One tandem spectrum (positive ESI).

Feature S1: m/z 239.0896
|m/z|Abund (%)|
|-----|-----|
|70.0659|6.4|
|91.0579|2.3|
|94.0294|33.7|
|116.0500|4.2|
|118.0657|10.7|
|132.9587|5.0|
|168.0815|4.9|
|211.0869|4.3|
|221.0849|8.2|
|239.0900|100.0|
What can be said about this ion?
Small ions: 118.0657 C8H8N+, 116.0500 C8H6N+, 94.0294 C5H4NO+. Formula: undetermined. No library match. Eluted at 7.1 min.

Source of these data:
Organism or sample type: Bacillus amyloliquefaciens
Mass spectrometer: Q Exactive
Preparation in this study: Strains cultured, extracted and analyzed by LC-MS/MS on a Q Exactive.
Run details: strain: GZYCT-4
Project: Tiny Earth JGI strains Batch 1
Tags: Tiny Earth, JGI, Antibiotic Discovery
